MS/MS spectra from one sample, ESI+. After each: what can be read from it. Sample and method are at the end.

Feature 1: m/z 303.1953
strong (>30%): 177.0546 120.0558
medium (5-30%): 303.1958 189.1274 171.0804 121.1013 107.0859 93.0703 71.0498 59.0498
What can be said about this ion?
Ion formula C19H27O3+; adduct and structure open. (p = 1.00). tR 326 s.
Peak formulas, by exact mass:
  59.0498: C3H7O+
  71.0498: C4H7O+
  93.0703: C7H9+
  107.0859: C8H11+
  171.0804: C12H11O+
  177.0546: C10H9O3+
  189.1274: C13H17O+
  303.1958: C19H27O3+ (precursor)

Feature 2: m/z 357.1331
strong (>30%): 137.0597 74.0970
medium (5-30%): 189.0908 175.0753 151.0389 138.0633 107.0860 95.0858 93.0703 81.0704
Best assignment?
Ion C20H21O6+, likely [M+H]+ of C20H20O6; structure open. (p = 0.73). tR 322 s.
Chance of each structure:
  Pluviatilol, COc1cc(C2OCC3C(c4ccc5c(c4)OCO5)OCC23)ccc1O as [M+H]+ 0.24
  6-hydroxypinoresinol, COc1cc(C2OCC3C2COC3(O)c2ccc(O)c(OC)c2)ccc1O as [M+H-H2O]+ 0.09
  something else 0.67
Peak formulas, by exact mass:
  81.0704: C6H9+
  93.0703: C7H9+
  95.0858: C7H11+
  107.0860: C8H11+
  137.0597: C8H9O2+
  151.0389: C8H7O3+
  175.0753: C11H11O2+
  189.0908: C12H13O2+

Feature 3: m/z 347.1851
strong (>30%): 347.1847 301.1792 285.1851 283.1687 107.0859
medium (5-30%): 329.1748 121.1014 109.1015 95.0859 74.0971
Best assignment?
Ion formula C20H27O5+; adduct and structure open. (p = 0.99). tR 326 s.
Peak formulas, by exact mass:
  95.0859: C7H11+
  107.0859: C8H11+
  109.1015: C8H13+
  285.1851: C19H25O2+ (loss of CH2O3)
  329.1748: C20H25O4+ (loss of H2O)
  347.1847: C20H27O5+ (precursor)

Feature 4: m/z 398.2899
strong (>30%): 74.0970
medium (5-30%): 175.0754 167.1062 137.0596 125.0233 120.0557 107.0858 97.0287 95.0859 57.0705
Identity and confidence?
Tentative composition C22H40NO5+. (p = 0.78). tR 346 s.
Peak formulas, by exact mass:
  57.0705: C4H9+
  95.0859: C7H11+
  97.0287: C5H5O2+
  107.0858: C8H11+
  125.0233: C6H5O3+
  137.0596: C8H9O2+
  167.1062: C10H15O2+
  175.0754: C11H11O2+

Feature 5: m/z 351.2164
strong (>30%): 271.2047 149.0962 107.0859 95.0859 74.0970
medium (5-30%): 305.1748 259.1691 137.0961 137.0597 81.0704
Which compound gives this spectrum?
Ion C20H31O5+, likely [M+H]+ of C20H30O5; structure open. (p = 0.83). tR 343 s.
Peak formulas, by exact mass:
  81.0704: C6H9+
  95.0859: C7H11+
  107.0859: C8H11+
  137.0597: C8H9O2+
  137.0961: C9H13O+
  259.1691: C17H23O2+ (loss of C3H8O3)
  305.1748: C18H25O4+ (loss of C2H6O)

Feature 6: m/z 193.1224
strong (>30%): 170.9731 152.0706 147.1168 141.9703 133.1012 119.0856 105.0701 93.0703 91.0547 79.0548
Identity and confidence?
Ion formula C12H17O2+; adduct and structure open. (p = 1.00). tR 342 s.
Peak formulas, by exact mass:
  79.0548: C6H7+
  91.0547: C7H7+
  93.0703: C7H9+
  105.0701: C8H9+ (loss of C4H8O2)
  119.0856: C9H11+ (loss of C3H6O2)
  147.1168: C11H15+ (loss of CH2O2)

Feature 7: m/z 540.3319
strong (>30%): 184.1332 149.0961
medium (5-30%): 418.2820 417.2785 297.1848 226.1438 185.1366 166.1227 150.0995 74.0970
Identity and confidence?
Candidate ion formulas, none certain: C32H46NO6+ 0.83. If C32H46NO6+: fragments: 417.2785 C29H37O2+, 297.1848 C20H25O2+, 226.1438 C12H20NO3+, 184.1332 C10H18NO2+, 166.1227 C10H16NO+, 74.0970 C4H12N+. tR 321 s.

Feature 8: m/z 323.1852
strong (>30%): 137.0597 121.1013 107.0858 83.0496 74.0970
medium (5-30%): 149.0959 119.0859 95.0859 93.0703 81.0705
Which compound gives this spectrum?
Ion C18H27O5+, likely [M+H]+ of C18H26O5; structure open. (p = 0.84). tR 335 s.
Peak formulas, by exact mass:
  81.0705: C6H9+
  83.0496: C5H7O+
  93.0703: C7H9+
  95.0859: C7H11+
  107.0858: C8H11+
  119.0859: C9H11+
  137.0597: C8H9O2+

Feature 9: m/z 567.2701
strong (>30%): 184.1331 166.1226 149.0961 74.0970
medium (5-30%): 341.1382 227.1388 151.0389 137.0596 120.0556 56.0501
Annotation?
Small ions: 166.1226 C10H16NO+, 151.0389 C8H7O3+, 120.0556 C6H6N3+, 74.0970 C4H12N+, 56.0501 C3H6N+. tR 339 s.

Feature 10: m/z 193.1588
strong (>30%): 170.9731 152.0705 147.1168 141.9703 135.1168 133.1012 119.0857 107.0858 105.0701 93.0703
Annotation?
Ion C13H21O+, likely [M+H]+ of C13H20O; structure open. (p = 0.93). tR 340 s.
Peak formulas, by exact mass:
  93.0703: C7H9+
  105.0701: C8H9+ (loss of C5H12O)
  107.0858: C8H11+ (loss of C5H10O)
  119.0857: C9H11+ (loss of C4H10O)
  135.1168: C10H15+ (loss of C3H6O)
  147.1168: C11H15+ (loss of C2H6O)

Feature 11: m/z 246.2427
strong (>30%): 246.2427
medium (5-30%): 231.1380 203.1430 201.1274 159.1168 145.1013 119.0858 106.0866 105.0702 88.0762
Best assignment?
Tentative composition C14H32NO2+. tR 322 s.

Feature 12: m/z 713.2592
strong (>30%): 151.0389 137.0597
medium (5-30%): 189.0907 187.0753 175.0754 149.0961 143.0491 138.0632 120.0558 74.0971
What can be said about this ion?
Tentative composition C40H41O12+. (p = 0.81). tR 346 s.
Peak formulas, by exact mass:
  137.0597: C8H9O2+
  143.0491: C10H7O+
  151.0389: C8H7O3+
  175.0754: C11H11O2+
  187.0753: C12H11O2+
  189.0907: C12H13O2+

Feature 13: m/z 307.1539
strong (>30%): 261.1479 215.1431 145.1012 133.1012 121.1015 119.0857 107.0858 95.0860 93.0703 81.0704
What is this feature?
Ion C17H23O5+, likely [M+H]+ of C17H22O5; structure open. (p = 0.78). tR 328 s.
Peak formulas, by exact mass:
  81.0704: C6H9+
  93.0703: C7H9+
  95.0860: C7H11+
  107.0858: C8H11+
  119.0857: C9H11+
  215.1431: C15H19O+ (loss of C2H4O4)

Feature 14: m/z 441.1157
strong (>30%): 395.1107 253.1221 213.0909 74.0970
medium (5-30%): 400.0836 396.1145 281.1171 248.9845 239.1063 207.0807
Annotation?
Tentative composition C21H22NaO9+. (p = 0.56). tR 350 s.
Peak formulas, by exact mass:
  207.0807: C15H11O+
  213.0909: C14H13O2+
  239.1063: C16H15O2+
  253.1221: C17H17O2+
  281.1171: C18H17O3+
  395.1107: C20H20NaO7+ (loss of CH2O2)

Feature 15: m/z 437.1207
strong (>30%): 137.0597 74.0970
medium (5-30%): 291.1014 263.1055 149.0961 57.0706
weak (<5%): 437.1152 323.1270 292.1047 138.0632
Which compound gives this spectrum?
Tentative composition C22H22NaO8+. This spectrum alone may not be enough to confirm it. Some main peaks are unassigned, so the spectrum may be mixed. tR 339 s.

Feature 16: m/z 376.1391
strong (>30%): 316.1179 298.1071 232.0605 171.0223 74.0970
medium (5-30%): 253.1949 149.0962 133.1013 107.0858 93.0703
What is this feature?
Tentative composition C19H22NO7+. (p = 0.63). tR 330 s.
Peak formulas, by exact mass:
  74.0970: C4H12N+
  93.0703: C7H9+
  107.0858: C8H11+
  232.0605: C12H10NO4+
  298.1071: C17H16NO4+ (loss of C2H6O3)
  316.1179: C17H18NO5+ (loss of C2H4O2)

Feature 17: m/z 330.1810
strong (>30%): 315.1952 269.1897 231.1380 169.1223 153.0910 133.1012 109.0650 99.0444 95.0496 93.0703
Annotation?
Candidate ion formulas, none certain: C18H24N3O3+ 0.68. Top candidate: [M+H]+ of C18H23N3O3. If C18H24N3O3+: fragments: 231.1380 C15H19O2+, 169.1223 C10H17O2+, 153.0910 C9H13O2+, 109.0650 C7H9O+, 99.0444 C5H7O2+, 95.0496 C6H7O+, 93.0703 C7H9+. tR 346 s.

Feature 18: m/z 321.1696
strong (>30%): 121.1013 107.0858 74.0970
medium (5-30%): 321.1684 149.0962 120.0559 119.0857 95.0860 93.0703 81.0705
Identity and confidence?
Tentative composition C18H25O5+. A better scan would help confirm this. (p = 0.77). tR 329 s.
Peak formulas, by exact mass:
  81.0705: C6H9+
  93.0703: C7H9+
  95.0860: C7H11+
  107.0858: C8H11+
  119.0857: C9H11+
  321.1684: C18H25O5+ (precursor)

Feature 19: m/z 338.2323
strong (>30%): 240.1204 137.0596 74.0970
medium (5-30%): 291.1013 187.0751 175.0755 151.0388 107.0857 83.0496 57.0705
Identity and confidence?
Tentative composition C19H32NO4+. (p = 0.87). tR 336 s.
Peak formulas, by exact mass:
  57.0705: C4H9+
  83.0496: C5H7O+
  107.0857: C8H11+
  137.0596: C8H9O2+
  151.0388: C8H7O3+
  175.0755: C11H11O2+

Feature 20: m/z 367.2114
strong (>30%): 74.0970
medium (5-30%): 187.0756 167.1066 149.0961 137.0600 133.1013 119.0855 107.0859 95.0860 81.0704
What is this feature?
Ion C20H31O6+, likely [M+H]+ of C20H30O6; structure open. (p = 0.81). tR 338 s.
Peak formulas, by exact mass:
  81.0704: C6H9+
  95.0860: C7H11+
  107.0859: C8H11+
  119.0855: C9H11+
  137.0600: C8H9O2+
  167.1066: C10H15O2+
  187.0756: C12H11O2+

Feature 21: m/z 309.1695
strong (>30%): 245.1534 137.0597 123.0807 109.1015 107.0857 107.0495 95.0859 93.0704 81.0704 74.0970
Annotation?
Ion C17H25O5+, likely [M+H]+ of C17H24O5; structure open. (p = 0.79). tR 321 s.
Peak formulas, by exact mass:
  81.0704: C6H9+
  93.0704: C7H9+
  95.0859: C7H11+
  107.0495: C7H7O+
  107.0857: C8H11+
  109.1015: C8H13+
  137.0597: C8H9O2+
  245.1534: C16H21O2+ (loss of CH2O2 + H2O)

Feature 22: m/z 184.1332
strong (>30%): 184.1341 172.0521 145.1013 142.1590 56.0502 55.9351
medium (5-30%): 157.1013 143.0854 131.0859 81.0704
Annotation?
Ion formula C10H18NO2+; adduct and structure open. Some main peaks are unassigned, so the spectrum may be mixed. tR 339 s.

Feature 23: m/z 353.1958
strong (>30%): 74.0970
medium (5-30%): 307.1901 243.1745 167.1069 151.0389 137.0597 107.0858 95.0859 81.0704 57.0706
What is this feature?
Ion C19H29O6+, likely [M+H]+ of C19H28O6; structure open. Some main peaks are unassigned, so the spectrum may be mixed. tR 331 s.

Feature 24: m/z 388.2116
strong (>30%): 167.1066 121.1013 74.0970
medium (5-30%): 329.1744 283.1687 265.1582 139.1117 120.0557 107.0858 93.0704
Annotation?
Tentative composition C22H30NO5+. (p = 0.69). tR 349 s.
Chance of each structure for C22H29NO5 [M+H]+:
  tirandamycin C, CC(C=CC(O)=C1C(=O)CNC1=O)=CC(C)C1OC2(C)OC(CC=C2C)C1C 0.38
  CC(C=CC(O)C1=C(O)C=NC1=O)=CC(C)C1OC2(C)OC(CC=C2C)C1C 0.05
  something else 0.57
Peak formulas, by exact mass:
  74.0970: C4H12N+
  93.0704: C7H9+
  107.0858: C8H11+
  139.1117: C9H15O+
  167.1066: C10H15O2+
  329.1744: C20H25O4+ (loss of C2H5NO)

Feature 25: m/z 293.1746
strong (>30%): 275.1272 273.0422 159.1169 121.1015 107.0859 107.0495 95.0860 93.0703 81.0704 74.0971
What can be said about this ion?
Ion C17H25O4+, likely [M+H]+ of C17H24O4; structure open. (p = 0.92). tR 337 s.
Peak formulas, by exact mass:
  81.0704: C6H9+
  93.0703: C7H9+
  95.0860: C7H11+
  107.0495: C7H7O+
  107.0859: C8H11+

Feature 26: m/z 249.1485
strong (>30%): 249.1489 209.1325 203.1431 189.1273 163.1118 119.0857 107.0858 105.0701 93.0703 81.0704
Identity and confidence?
Ion C15H21O3+, likely [M+H]+ of C15H20O3; structure open. (p = 0.92). tR 327 s.
Chance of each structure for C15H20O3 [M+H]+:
  Eremofortin B, C=C(C)C1CC2(C)C(=CC1=O)C1OC1C(O)C2C 0.32
  something else 0.68
Peak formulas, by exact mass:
  81.0704: C6H9+
  93.0703: C7H9+
  105.0701: C8H9+
  107.0858: C8H11+
  119.0857: C9H11+
  163.1118: C11H15O+ (loss of C4H6O2)
  189.1273: C13H17O+ (loss of C2H4O2)
  203.1431: C14H19O+ (loss of CH2O2)
  249.1489: C15H21O3+ (precursor)

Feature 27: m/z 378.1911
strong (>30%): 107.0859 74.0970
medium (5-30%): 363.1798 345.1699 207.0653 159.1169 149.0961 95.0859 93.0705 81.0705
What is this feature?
Tentative composition C20H28NO6+. (p = 0.84). tR 324 s.
Peak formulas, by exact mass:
  74.0970: C4H12N+
  81.0705: C6H9+
  93.0705: C7H9+
  95.0859: C7H11+
  107.0859: C8H11+
  207.0653: C11H11O4+

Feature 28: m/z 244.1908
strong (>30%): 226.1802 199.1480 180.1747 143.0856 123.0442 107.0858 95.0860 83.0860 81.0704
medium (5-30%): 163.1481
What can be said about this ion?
Tentative composition C13H26NO3+. (p = 0.76). tR 330 s.
Peak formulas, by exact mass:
  81.0704: C6H9+
  83.0860: C6H11+
  95.0860: C7H11+
  107.0858: C8H11+
  123.0442: C7H7O2+
  163.1481: C12H19+ (loss of CH7NO3)
  180.1747: C12H22N+ (loss of CH2O2 + H2O)
  226.1802: C13H24NO2+ (loss of H2O)

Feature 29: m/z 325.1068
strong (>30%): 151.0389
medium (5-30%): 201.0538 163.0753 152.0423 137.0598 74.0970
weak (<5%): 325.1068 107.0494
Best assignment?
Ion C19H17O5+, likely [M+H]+ of C19H16O5; structure open. (p = 0.85). tR 346 s.
Peak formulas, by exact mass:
  107.0494: C7H7O+
  137.0598: C8H9O2+
  151.0389: C8H7O3+
  163.0753: C10H11O2+
  325.1068: C19H17O5+ (precursor)

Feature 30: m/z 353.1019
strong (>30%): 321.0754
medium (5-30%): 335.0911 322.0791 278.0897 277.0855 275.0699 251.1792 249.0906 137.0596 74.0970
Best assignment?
Ion C20H17O6+, likely [M+H]+ of C20H16O6; structure open. tR 336 s.

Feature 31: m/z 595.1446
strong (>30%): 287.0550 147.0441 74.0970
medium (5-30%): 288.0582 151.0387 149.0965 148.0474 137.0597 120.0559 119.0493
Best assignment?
[M+H]+ of C30H26O13; a weak lead is Tiliroside, O=C(C=Cc1ccc(O)cc1)OCC1OC(Oc2c(-c3ccc(O)cc3)oc3cc(O)cc(O)c3c2=O)C(O)C(O)C1O or something close to it. (p = 0.54). tR 346 s.
Peak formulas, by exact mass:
  119.0493: C8H7O+
  137.0597: C8H9O2+
  147.0441: C9H7O2+
  151.0387: C8H7O3+
  287.0550: C15H11O6+

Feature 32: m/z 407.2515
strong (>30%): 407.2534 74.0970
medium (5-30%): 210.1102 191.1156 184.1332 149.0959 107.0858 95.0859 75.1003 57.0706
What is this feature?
Small ions: 107.0858 C8H11+, 95.0859 C7H11+, 74.0970 C4H12N+. tR 351 s.

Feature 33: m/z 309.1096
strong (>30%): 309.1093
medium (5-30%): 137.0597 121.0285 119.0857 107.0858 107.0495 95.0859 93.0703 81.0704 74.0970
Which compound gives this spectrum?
Tentative composition C17H18NaO4+. (p = 0.66). tR 324 s.
Chance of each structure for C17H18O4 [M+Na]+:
  Diphenolic acid, CC(CCC(=O)O)(c1ccc(O)cc1)c1ccc(O)cc1 0.30
  something else 0.70
Peak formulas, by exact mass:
  81.0704: C6H9+
  93.0703: C7H9+
  95.0859: C7H11+
  107.0495: C7H7O+
  107.0858: C8H11+
  119.0857: C9H11+
  121.0285: C7H5O2+
  137.0597: C8H9O2+
  309.1093: C17H18NaO4+ (precursor)

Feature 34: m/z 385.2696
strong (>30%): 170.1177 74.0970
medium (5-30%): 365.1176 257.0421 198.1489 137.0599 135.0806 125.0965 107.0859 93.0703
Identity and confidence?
Tentative composition C20H37N2O5+. This ion alone may not settle the call. (p = 0.83). tR 351 s.
Peak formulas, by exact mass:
  74.0970: C4H12N+
  93.0703: C7H9+
  107.0859: C8H11+
  125.0965: C8H13O+
  137.0599: C8H9O2+
  170.1177: C9H16NO2+
  198.1489: C11H20NO2+

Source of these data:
Source given for the study: environmental samples
MS platform: Q Exactive HF
Preparation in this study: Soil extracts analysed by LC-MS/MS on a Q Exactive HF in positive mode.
Sample: material: forest soil; method: positive mode LC-MS/MS, Q Exactive HF; setting: forest
Data set: Tuebingen Forest Soil Meta-Metabolome
Repository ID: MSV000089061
